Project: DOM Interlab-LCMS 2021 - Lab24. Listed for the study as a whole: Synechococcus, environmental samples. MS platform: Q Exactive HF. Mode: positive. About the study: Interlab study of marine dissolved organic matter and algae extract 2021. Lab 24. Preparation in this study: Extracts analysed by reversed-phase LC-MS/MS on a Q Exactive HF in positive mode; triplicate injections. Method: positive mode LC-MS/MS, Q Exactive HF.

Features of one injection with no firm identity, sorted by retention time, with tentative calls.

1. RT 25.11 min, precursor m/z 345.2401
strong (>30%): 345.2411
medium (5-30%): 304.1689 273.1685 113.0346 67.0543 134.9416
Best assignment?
Ion formula C20H34NaO3+; adduct and structure open. Another ion of the same compound would help confirm this.

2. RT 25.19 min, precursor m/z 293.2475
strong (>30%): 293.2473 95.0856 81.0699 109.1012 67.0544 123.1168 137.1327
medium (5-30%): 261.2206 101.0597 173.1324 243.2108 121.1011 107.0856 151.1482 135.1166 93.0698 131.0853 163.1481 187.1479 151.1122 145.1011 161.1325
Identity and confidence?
Tentatively the lipid FA 18:3 methyl ester (C19H32O2, [M+H]+).
Assigned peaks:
- m/z 293.2473 C19H33O2+ precursor
- m/z 261.2206 C18H29O+ (loss of CH4O)
- m/z 243.2108 C18H27+ (loss of CH6O2)
- m/z 163.1481 C12H19+
- m/z 161.1325 C12H17+
- m/z 151.1482 C11H19+
- m/z 151.1122 C10H15O+
- m/z 145.1011 C11H13+
- m/z 137.1327 C10H17+
- m/z 135.1166 C10H15+
- m/z 131.0853 C10H11+
- m/z 123.1168 C9H15+
- m/z 121.1011 C9H13+
- m/z 109.1012 C8H13+
- m/z 107.0856 C8H11+
- m/z 101.0597 C5H9O2+
- m/z 95.0856 C7H11+
- m/z 93.0698 C7H9+
- m/z 81.0699 C6H9+
- m/z 67.0544 C5H7+

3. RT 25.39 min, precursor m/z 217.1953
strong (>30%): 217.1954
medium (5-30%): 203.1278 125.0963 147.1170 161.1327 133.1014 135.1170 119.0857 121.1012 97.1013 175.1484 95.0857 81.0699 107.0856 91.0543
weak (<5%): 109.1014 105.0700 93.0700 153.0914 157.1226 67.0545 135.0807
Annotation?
Ion formula C16H25+; adduct and structure open.
Assigned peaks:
- m/z 217.1954 C16H25+ precursor
- m/z 175.1484 C13H19+ (loss of C3H6)
- m/z 161.1327 C12H17+ (loss of C4H8)
- m/z 147.1170 C11H15+ (loss of C5H10)
- m/z 135.1170 C10H15+ (loss of C6H10)
- m/z 133.1014 C10H13+ (loss of C6H12)
- m/z 121.1012 C9H13+ (loss of C7H12)
- m/z 119.0857 C9H11+ (loss of C7H14)
- m/z 109.1014 C8H13+
- m/z 107.0856 C8H11+
- m/z 105.0700 C8H9+
- m/z 97.1013 C7H13+
- m/z 95.0857 C7H11+
- m/z 93.0700 C7H9+
- m/z 91.0543 C7H7+
- m/z 81.0699 C6H9+
- m/z 67.0545 C5H7+

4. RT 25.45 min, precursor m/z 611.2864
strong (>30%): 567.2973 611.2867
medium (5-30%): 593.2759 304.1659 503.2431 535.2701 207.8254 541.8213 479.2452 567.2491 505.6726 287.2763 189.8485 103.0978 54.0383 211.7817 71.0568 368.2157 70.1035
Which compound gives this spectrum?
C35H39N4O6+; most likely C35H38N4O6 as [M+H]+. No structure assigned. Likely class: Tetrapyrroles and derivatives.
Assigned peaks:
- m/z 611.2867 C35H39N4O6+ precursor
- m/z 593.2759 C35H37N4O5+ (loss of H2O)
- m/z 567.2973 C34H39N4O4+ (loss of CO2)
- m/z 567.2491 C34H35N2O6+ (loss of CH4N2)
- m/z 535.2701 C33H35N4O3+ (loss of C2H4O3)
- m/z 479.2452 C30H31N4O2+
- m/z 304.1659 C16H22N3O3+
Candidates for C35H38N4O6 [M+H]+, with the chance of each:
- CCC1c2cc3[nH]c4c(c3C)C(=O)C(C(=O)O)c4c3nc(cc4[nH]c(cc(n2)C1C)c(C(C)=O)c4C)C(C)C3CCC(=O)OC, p=0.18
- something else, p=0.82

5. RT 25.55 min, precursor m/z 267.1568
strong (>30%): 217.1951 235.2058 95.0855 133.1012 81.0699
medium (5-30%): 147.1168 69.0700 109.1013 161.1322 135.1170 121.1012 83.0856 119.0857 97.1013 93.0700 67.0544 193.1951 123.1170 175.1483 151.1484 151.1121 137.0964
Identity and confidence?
Tentative composition C13H24NaO4+. Another ion of the same compound would help confirm this.
Assigned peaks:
- m/z 175.1483 C13H19+ (loss of H5NaO4)
- m/z 161.1322 C12H17+
- m/z 151.1484 C11H19+
- m/z 151.1121 C10H15O+
- m/z 147.1168 C11H15+
- m/z 137.0964 C9H13O+
- m/z 135.1170 C10H15+
- m/z 133.1012 C10H13+
- m/z 123.1170 C9H15+
- m/z 121.1012 C9H13+
- m/z 119.0857 C9H11+
- m/z 109.1013 C8H13+
- m/z 97.1013 C7H13+
- m/z 95.0855 C7H11+
- m/z 93.0700 C7H9+
- m/z 83.0856 C6H11+
- m/z 81.0699 C6H9+
- m/z 69.0700 C5H9+
- m/z 67.0544 C5H7+

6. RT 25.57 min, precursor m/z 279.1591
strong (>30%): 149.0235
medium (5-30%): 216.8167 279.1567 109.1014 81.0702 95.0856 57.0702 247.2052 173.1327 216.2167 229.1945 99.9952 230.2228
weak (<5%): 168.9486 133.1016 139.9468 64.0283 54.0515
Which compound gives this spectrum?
C16H23O4+; most likely C16H22O4 as [M+H]+. No structure assigned.
Assigned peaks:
- m/z 279.1567 C16H23O4+ precursor
- m/z 173.1327 C13H17+
- m/z 149.0235 C8H5O3+
- m/z 133.1016 C10H13+
- m/z 109.1014 C8H13+
- m/z 95.0856 C7H11+
- m/z 81.0702 C6H9+
- m/z 57.0702 C4H9+
Candidates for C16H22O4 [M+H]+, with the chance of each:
- Dibutyl phthalate, CCCCOC(=O)c1ccccc1C(=O)OCCCC, p=0.30
- Diisobutyl phthalate, CC(C)COC(=O)c1ccccc1C(=O)OCC(C)C, p=0.05
- Octyl hydrogen phthalate, CCCCCCCCOC(=O)c1ccccc1C(=O)O, p=0.04
- something else, p=0.61

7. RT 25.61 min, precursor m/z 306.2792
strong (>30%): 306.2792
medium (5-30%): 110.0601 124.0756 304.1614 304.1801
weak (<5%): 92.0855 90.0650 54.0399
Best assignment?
Likely 4-(tetradecylamino)phenol, CCCCCCCCCCCCCCNc1ccc(O)cc1 or a close isomer (C20H35NO, [M+H]+).
Assigned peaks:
- m/z 306.2792 C20H36NO+ precursor
- m/z 124.0756 C7H10NO+
- m/z 110.0601 C6H8NO+
Candidates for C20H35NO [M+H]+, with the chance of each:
- 4-(tetradecylamino)phenol, CCCCCCCCCCCCCCNc1ccc(O)cc1, p=0.45
- 4-(12-methyltridecylamino)phenol, CC(C)CCCCCCCCCCCNc1ccc(O)cc1, p=0.09
- CCCCCCCCCCCCCNc1ccc(OC)cc1, p=0.08
- something else, p=0.38

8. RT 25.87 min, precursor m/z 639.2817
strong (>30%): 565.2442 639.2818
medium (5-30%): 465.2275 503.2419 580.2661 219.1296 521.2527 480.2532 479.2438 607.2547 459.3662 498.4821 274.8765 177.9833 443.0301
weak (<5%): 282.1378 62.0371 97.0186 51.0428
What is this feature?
Tentative composition C36H39N4O7+.
Assigned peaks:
- m/z 639.2818 C36H39N4O7+ precursor
- m/z 607.2547 C35H35N4O6+ (loss of CH4O)
- m/z 565.2442 C33H33N4O5+ (loss of C3H6O2)
- m/z 480.2532 C32H34NO3+
